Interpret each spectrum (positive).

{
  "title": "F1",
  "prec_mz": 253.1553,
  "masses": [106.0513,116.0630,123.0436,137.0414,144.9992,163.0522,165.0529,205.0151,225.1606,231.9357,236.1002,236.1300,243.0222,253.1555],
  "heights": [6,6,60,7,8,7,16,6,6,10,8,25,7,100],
  "ann": ["","","C7H7O2+ loss of C6H14N2O","","","","","","C12H21N2O2+ loss of CO","","","C13H18NO3+ loss of NH3","","precursor"]
}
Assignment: Ion formula probably C13H21N2O3+. RT = 0.5 min.
Ranked candidates for C13H20N2O3 [M+H]+: 0.14 N-(4-aminobutyl)-3-(3,4-dihydroxyphenyl)propanimidic acid, NCCCCNC(=O)CCc1ccc(O)c(O)c1; 0.86 not listed

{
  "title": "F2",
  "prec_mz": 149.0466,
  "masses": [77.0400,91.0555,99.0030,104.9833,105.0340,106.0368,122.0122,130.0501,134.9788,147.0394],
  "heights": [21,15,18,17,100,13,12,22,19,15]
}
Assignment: By mass alone: 91.0555 C7H7+. RT = 1.7 min

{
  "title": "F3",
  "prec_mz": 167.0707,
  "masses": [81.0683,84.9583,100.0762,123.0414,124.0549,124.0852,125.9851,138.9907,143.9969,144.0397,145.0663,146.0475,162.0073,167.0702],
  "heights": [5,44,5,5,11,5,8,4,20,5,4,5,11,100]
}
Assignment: Ion formula probably C9H11O3+. A better scan would help confirm this. RT = 2.5 min

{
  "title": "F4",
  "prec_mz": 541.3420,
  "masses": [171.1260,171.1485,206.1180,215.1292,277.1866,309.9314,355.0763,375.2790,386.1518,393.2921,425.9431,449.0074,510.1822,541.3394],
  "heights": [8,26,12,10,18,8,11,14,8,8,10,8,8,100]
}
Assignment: Ion formula probably C30H45N4O5+. A better scan would help confirm this. RT = 2.7 min

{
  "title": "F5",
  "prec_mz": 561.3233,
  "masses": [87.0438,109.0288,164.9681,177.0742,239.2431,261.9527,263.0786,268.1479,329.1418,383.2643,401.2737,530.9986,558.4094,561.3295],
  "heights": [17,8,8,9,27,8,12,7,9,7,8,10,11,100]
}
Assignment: By mass alone: 87.0438 C4H7O2+. RT = 5.5 min

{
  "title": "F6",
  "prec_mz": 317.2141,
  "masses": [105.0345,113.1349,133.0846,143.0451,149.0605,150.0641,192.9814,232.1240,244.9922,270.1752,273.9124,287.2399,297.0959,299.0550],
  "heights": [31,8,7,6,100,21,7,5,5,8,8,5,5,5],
  "ann": ["C7H5O+","","","","C9H9O2+ loss of C11H20O","","","","","","","","",""]
}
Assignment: Ion formula probably C20H29O3+. A better scan would help confirm this. RT = 5.9 min.
Ranked candidates for C20H28O3 [M+H]+: 0.06 COC(=O)C1=C(CCC=C(C)CCC=C(C)C)OC2C=CCC12; 0.06 CC(C)c1cc(C=O)c(C2(C)CCCC(C)(C)C2C=O)cc1O; 0.88 not listed

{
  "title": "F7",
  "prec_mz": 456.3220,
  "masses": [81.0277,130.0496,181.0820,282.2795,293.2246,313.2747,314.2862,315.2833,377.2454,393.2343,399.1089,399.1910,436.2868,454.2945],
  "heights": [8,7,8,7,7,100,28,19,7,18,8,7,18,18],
  "ann": ["","C5H8NO3+","","C18H36NO+ loss of C9H6N2O2","","C19H37O3+ loss of C8H5N3","C22H36N+ loss of C5H6N2O3","","C26H33O2+ loss of CH9N3O","","","","",""]
}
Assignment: Ion formula probably C27H42N3O3+. RT = 6.2 min

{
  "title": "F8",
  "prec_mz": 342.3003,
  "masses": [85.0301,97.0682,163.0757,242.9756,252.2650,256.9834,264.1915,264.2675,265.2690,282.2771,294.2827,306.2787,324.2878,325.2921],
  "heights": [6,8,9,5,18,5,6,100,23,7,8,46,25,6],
  "ann": ["","","","","","","","C18H34N+ loss of C2H6O3","","C18H36NO+ loss of C2H4O2","","C20H36NO+ loss of 2 H2O","C20H38NO2+ loss of H2O",""]
}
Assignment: Tentatively the lipid Cer 20:1;O2 (C20H39NO3, [M+H]+). A better scan would help confirm this. RT = 6.2 min

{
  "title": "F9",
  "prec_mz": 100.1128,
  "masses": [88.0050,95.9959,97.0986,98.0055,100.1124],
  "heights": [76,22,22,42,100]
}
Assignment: Composition C6H14N+; not identified further. A better scan would help confirm this. Some main peaks are unassigned, so the spectrum may be mixed. RT = 7.9 min

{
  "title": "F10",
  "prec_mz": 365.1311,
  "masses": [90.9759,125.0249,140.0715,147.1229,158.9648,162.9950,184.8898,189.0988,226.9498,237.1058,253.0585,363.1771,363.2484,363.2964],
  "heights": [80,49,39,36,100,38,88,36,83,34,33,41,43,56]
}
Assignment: Neutral losses: C6H8O6 to 189.0988. By mass alone: 147.1229 C5H15N4O+, 140.0715 C7H10NO2+. RT = 9.0 min

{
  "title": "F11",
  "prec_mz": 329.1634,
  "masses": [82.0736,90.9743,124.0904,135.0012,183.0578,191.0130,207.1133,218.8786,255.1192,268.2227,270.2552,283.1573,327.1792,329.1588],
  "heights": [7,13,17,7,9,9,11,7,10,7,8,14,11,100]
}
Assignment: Neutral losses: CH2O2 to 283.1573. RT = 9.5 min

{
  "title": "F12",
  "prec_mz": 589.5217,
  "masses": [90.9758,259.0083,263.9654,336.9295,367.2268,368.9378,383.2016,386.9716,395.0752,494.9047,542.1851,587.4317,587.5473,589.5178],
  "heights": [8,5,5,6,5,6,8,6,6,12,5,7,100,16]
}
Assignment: Ion formula probably C36H70NaO4+. Another ion of the same compound would help confirm this. Some main peaks are unassigned, so the spectrum may be mixed. RT = 9.5 min

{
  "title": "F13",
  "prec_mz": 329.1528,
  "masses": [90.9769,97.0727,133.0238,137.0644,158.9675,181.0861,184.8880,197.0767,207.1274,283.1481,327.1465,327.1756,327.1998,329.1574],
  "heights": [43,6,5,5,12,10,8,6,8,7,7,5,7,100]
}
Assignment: Neutral losses: CH2O2 to 283.1481. RT = 9.5 min

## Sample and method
Sample origin: Homo sapiens
Acquired on: impact
Time: day 18
Method: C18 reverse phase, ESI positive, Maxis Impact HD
Clinical group: healthy
Material: feces
Extract: ethanol-water (9:1)
Title: Malawi Legume Study
